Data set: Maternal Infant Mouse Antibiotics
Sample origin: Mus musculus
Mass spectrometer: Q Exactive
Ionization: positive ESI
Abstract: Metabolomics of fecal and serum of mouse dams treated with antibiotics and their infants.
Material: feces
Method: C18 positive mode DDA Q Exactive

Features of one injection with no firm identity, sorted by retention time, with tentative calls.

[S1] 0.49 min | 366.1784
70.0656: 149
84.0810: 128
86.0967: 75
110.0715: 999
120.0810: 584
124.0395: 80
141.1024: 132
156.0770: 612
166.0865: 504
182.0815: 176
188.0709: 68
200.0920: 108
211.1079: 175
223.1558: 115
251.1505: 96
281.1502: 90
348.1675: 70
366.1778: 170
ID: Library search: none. Candidate ion formulas, none certain: C16H24N5O5+ (100% of fragment height). The first would be C16H23N5O5 as [M+H]+. Under C16H24N5O5+: main product ions: 348.1675 C16H22N5O4+, 281.1502 C14H21N2O4+, 251.1505 C12H19N4O2+, 223.1558 C11H19N4O+, 211.1079 C10H15N2O3+, 200.0920 C9H14NO4+, 188.0709 C11H10NO2+, 182.0815 C9H12NO3+, 166.0865 C9H12NO2+, 156.0770 C6H10N3O2+, 141.1024 C7H13N2O+, 124.0395 C6H6NO2+, 120.0810 C8H10N+, 110.0715 C5H8N3+, 86.0967 C5H12N+, 84.0810 C5H10N+, 70.0656 C4H8N+.

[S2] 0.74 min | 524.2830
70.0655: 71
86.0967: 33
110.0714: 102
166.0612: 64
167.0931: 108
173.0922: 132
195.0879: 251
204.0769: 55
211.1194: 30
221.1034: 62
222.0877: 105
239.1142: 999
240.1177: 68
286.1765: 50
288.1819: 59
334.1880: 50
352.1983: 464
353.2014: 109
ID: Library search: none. Formula: undetermined. Small ions: 173.0922 C7H13N2O3+, 167.0931 C7H11N4O+, 110.0714 C5H8N3+, 70.0655 C4H8N+.

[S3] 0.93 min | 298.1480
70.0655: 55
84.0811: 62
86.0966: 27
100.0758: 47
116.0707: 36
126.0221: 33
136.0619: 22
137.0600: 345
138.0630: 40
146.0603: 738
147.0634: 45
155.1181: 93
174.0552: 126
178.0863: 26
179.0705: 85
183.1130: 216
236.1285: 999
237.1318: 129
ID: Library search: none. Candidate ion formulas, none certain: C15H24NO3S+ (72% of fragment height). Small ions: 137.0600 C8H9O2+, 84.0811 C5H10N+, 70.0655 C4H8N+.

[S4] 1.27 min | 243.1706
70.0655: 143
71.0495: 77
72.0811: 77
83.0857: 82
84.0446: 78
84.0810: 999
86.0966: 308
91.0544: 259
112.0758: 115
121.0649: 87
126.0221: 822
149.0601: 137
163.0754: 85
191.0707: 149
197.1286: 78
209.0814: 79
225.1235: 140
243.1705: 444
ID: Ion formula probably C12H23N2O3+. Confidence 0.79.
Peaks: 70.0655: C4H8N+ | 71.0495: C4H7O+ | 72.0811: C4H10N+ | 83.0857: C6H11+ | 84.0446: C4H6NO+ | 84.0810: C5H10N+ | 86.0966: C5H12N+ | 91.0544: C7H7+ | 112.0758: C6H10NO+ | 121.0649: C8H9O+ | 197.1286: C10H17N2O2+ (C2H6O lost) | 243.1705: C12H23N2O3+ precursor

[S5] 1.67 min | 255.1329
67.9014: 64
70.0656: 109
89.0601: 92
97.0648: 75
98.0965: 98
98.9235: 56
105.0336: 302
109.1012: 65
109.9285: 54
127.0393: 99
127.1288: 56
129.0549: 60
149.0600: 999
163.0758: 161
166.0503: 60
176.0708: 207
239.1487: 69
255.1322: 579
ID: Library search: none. Formula: undetermined. Small ions: 129.0549 C6H9O3+, 127.0393 C6H7O3+, 109.1012 C8H13+, 98.0965 C6H12N+, 97.0648 C6H9O+, 89.0601 C4H9O2+, 70.0656 C4H8N+.

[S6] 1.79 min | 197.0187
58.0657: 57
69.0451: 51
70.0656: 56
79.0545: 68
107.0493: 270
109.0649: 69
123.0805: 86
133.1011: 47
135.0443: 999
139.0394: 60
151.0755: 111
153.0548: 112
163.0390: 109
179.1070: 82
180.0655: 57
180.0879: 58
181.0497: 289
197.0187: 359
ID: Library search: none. Formula: undetermined. Small ions: 69.0451 C3H5N2+.

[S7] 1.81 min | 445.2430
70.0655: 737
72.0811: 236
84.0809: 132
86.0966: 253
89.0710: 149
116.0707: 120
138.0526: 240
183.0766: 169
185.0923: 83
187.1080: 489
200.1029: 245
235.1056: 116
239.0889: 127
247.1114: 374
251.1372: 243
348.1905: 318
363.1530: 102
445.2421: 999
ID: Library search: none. Formula: undetermined. Small ions: 116.0707 C5H10NO2+, 89.0710 C3H9N2O+, 86.0966 C5H12N+, 84.0809 C5H10N+, 72.0811 C4H10N+, 70.0655 C4H8N+.

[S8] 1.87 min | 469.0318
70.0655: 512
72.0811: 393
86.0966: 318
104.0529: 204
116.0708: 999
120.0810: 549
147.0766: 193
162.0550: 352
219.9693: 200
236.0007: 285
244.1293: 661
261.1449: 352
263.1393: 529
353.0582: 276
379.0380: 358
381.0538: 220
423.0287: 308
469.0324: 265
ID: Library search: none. Formula: undetermined. Small ions: 147.0766 C5H11N2O3+, 120.0810 C8H10N+, 116.0708 C5H10NO2+, 86.0966 C5H12N+, 72.0811 C4H10N+, 70.0655 C4H8N+.

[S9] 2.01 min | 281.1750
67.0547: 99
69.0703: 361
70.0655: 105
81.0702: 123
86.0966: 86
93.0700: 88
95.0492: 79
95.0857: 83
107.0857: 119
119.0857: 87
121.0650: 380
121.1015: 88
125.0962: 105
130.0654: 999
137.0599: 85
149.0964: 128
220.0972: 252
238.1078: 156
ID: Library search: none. Formula: undetermined. Small ions: 149.0964 C10H13O+, 137.0599 C8H9O2+, 130.0654 C9H8N+, 125.0962 C8H13O+, 121.0650 C8H9O+, 119.0857 C9H11+, 107.0857 C8H11+, 95.0857 C7H11+, 95.0492 C6H7O+, 93.0700 C7H9+, 86.0966 C5H12N+, 81.0702 C6H9+, 70.0655 C4H8N+, 69.0703 C5H9+, 67.0547 C5H7+.

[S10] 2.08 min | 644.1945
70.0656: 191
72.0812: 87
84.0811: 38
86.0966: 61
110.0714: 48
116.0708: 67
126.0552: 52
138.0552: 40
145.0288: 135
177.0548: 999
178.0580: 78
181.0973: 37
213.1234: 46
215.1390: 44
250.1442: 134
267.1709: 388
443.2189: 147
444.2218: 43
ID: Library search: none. Formula: undetermined. Small ions: 126.0552 C6H8NO2+, 116.0708 C5H10NO2+, 86.0966 C5H12N+, 72.0812 C4H10N+, 70.0656 C4H8N+.

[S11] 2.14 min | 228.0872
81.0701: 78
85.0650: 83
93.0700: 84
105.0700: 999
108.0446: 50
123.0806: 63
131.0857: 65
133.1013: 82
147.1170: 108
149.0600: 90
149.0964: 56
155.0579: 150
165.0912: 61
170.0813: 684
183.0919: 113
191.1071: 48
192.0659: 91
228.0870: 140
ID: Ion formula probably C10H14NO5+. Another ion of the same compound would help confirm this. Confidence 0.72.
Peaks: 81.0701: C6H9+ | 85.0650: C5H9O+ | 93.0700: C7H9+ | 105.0700: C8H9+ | 123.0806: C8H11O+ | 149.0600: C9H9O2+ (CH5NO3 lost) | 155.0579: C7H9NO3+• | 170.0813: C8H12NO3+ (C2H2O2 lost) | 192.0659: C10H10NO3+ (2 H2O lost) | 228.0870: C10H14NO5+ precursor

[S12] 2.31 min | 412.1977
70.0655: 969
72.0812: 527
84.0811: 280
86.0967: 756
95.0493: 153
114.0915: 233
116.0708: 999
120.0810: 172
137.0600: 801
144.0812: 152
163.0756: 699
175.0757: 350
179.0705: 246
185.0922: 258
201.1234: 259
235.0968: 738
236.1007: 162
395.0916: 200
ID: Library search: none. Candidate ion formulas, none certain: C20H30NO8+ (85% of fragment height). Under C20H30NO8+: peaks explained: 235.0968 C13H15O4+, 179.0705 C10H11O3+, 175.0757 C11H11O2+, 163.0756 C10H11O2+, 137.0600 C8H9O2+, 95.0493 C6H7O+.

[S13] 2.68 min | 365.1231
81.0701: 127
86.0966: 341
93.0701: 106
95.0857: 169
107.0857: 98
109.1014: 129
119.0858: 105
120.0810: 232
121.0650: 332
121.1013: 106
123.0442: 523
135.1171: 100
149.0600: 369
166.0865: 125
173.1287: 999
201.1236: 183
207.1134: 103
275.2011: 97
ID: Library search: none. Formula: undetermined. Small ions: 173.1287 C8H17N2O2+, 135.1171 C10H15+, 123.0442 C7H7O2+, 121.0650 C8H9O+, 120.0810 C8H10N+, 119.0858 C9H11+, 109.1014 C8H13+, 107.0857 C8H11+, 95.0857 C7H11+, 93.0701 C7H9+, 86.0966 C5H12N+, 81.0701 C6H9+.

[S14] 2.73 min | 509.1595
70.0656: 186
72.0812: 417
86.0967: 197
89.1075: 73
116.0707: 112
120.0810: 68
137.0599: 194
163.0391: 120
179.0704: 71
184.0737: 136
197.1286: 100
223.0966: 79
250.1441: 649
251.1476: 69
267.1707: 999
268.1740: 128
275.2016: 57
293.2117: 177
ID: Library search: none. Candidate ion formulas, none certain: C23H29N2O9S+ (100% of fragment height). Small ions: 137.0599 C8H9O2+, 120.0810 C8H10N+, 116.0707 C5H10NO2+, 89.1075 C4H13N2+, 86.0967 C5H12N+, 72.0812 C4H10N+, 70.0656 C4H8N+.

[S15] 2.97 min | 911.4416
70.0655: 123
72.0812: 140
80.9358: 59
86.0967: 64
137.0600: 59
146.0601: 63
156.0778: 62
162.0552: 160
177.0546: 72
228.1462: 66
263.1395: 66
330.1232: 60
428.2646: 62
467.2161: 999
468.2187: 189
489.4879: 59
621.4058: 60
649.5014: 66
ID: [2M+Na]+ of C24H32N2O6; best candidate, uncertain: JBIR-94, COc1cc(CCC(=O)NCCCCNC(=O)CCc2ccc(O)c(OC)c2)ccc1O. Class: Phenols. Another ion of the same compound would help confirm this. Confidence 0.63.
Peaks: 70.0655: C4H8N+ | 72.0812: C4H10N+ | 86.0967: C5H12N+ | 137.0600: C8H9O2+ | 146.0601: C9H8NO+ | 162.0552: C9H8NO2+ | 177.0546: C10H9O3+ | 263.1395: C14H19N2O3+ | 428.2646: C22H38NO7+ | 467.2161: C24H32N2NaO6+

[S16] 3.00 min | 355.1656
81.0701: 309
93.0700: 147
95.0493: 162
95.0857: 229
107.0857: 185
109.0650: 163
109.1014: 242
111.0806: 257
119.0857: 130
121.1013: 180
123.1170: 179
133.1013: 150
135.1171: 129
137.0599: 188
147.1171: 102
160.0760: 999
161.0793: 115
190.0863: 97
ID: Ion formula C20H23N2O4+; adduct and structure open. Class: Phenols. This scan alone may not settle the call. Confidence 0.97.
Peaks: 81.0701: C6H9+ | 93.0700: C7H9+ | 95.0493: C6H7O+ | 95.0857: C7H11+ | 107.0857: C8H11+ | 109.0650: C7H9O+ | 109.1014: C8H13+ | 111.0806: C7H11O+ | 119.0857: C9H11+ | 123.1170: C9H15+ | 133.1013: C10H13+ | 135.1171: C10H15+ | 137.0599: C8H9O2+ | 147.1171: C11H15+ | 160.0760: C10H10NO+ | 190.0863: C11H12NO2+

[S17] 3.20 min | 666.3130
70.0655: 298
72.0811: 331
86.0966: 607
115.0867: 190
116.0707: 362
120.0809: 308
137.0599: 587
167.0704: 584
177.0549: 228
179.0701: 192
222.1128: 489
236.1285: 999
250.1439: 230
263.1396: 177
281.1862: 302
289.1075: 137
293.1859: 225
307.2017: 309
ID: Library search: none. Formula: undetermined. Small ions: 137.0599 C8H9O2+, 120.0809 C8H10N+, 116.0707 C5H10NO2+, 115.0867 C5H11N2O+, 86.0966 C5H12N+, 72.0811 C4H10N+, 70.0655 C4H8N+.

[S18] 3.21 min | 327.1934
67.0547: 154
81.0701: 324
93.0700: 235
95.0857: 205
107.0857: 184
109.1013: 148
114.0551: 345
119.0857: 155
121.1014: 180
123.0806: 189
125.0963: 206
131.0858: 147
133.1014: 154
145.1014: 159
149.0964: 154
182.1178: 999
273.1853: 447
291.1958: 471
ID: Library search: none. Formula: undetermined. Small ions: 149.0964 C10H13O+, 145.1014 C11H13+, 133.1014 C10H13+, 131.0858 C10H11+, 125.0963 C8H13O+, 123.0806 C8H11O+, 119.0857 C9H11+, 114.0551 C5H8NO2+, 109.1013 C8H13+, 107.0857 C8H11+, 95.0857 C7H11+, 93.0700 C7H9+, 81.0701 C6H9+, 67.0547 C5H7+.

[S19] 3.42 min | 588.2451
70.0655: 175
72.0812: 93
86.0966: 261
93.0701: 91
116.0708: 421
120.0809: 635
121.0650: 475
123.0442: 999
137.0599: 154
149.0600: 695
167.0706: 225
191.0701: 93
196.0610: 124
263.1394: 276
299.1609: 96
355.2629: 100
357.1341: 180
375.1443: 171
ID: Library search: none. Candidate ion formulas, none certain: C30H38NO11+ (91% of fragment height). Under C30H38NO11+: peaks explained: 375.1443 C20H23O7+, 357.1341 C20H21O6+, 355.2629 C24H35O2+, 196.0610 C9H10NO4+, 191.0701 C11H11O3+, 167.0706 C9H11O3+, 149.0600 C9H9O2+, 137.0599 C8H9O2+, 123.0442 C7H7O2+, 121.0650 C8H9O+, 93.0701 C7H9+.

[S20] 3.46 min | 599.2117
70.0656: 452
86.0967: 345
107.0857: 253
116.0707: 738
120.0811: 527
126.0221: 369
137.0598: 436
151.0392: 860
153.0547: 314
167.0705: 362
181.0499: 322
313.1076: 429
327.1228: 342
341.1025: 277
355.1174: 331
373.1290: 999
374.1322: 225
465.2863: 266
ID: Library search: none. Formula: undetermined. Small ions: 153.0547 C8H9O3+, 120.0811 C8H10N+, 116.0707 C5H10NO2+, 107.0857 C8H11+, 86.0967 C5H12N+, 70.0656 C4H8N+.

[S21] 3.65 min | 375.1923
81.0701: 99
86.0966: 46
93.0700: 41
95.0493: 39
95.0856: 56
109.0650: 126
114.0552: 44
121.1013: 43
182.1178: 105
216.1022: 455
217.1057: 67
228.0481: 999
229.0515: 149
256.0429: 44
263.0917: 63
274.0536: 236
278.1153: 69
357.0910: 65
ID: Likely formula C20H26N2O5 ([M+H]+, ion C20H27N2O5+). Some main peaks are unassigned, so the spectrum may be mixed.

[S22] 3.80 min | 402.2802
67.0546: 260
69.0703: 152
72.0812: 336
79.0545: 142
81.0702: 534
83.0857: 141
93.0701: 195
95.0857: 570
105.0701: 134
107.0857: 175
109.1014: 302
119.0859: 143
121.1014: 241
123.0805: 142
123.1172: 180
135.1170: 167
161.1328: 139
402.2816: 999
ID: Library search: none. Candidate ion formulas, none certain: C28H36NO+ (92% of fragment height). The first would be C28H35NO as [M+H]+. Under C28H36NO+: assigned ions: 161.1328 C12H17+, 135.1170 C10H15+, 123.1172 C9H15+, 123.0805 C8H11O+, 119.0859 C9H11+, 109.1014 C8H13+, 107.0857 C8H11+, 105.0701 C8H9+, 95.0857 C7H11+, 93.0701 C7H9+, 83.0857 C6H11+, 81.0702 C6H9+, 79.0545 C6H7+, 72.0812 C4H10N+, 69.0703 C5H9+, 67.0546 C5H7+.

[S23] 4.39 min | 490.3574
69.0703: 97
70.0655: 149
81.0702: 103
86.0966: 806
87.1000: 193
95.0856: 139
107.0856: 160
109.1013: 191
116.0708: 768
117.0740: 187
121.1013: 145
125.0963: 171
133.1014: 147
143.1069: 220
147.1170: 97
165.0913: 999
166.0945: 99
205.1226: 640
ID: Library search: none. Candidate ion formulas, none certain: C26H52NO5S+ (88% of fragment height). Small ions: 165.0913 C10H13O2+, 147.1170 C11H15+, 143.1069 C8H15O2+, 133.1014 C10H13+, 125.0963 C8H13O+, 116.0708 C5H10NO2+, 109.1013 C8H13+, 107.0856 C8H11+, 95.0856 C7H11+, 86.0966 C5H12N+, 81.0702 C6H9+, 70.0655 C4H8N+, 69.0703 C5H9+.

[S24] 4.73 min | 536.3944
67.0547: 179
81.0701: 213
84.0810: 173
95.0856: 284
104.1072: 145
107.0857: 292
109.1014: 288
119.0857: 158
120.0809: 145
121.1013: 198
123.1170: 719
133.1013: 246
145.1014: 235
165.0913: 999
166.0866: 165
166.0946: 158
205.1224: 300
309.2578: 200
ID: Likely formula C31H50O6 ([M+NH4]+, ion C31H54NO6+). Confidence 0.77.
Peaks: 67.0547: C5H7+ | 81.0701: C6H9+ | 95.0856: C7H11+ | 107.0857: C8H11+ | 109.1014: C8H13+ | 119.0857: C9H11+ | 123.1170: C9H15+ | 133.1013: C10H13+ | 145.1014: C11H13+ | 165.0913: C10H13O2+ | 166.0866: C9H12NO2+ | 205.1224: C13H17O2+

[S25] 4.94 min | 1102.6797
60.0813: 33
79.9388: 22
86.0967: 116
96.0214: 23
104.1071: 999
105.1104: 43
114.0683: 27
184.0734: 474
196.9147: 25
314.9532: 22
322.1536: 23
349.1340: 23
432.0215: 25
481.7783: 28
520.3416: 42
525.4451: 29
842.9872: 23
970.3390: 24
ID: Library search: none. Formula: undetermined. Small ions: 104.1071 C5H14NO+, 86.0967 C5H12N+.
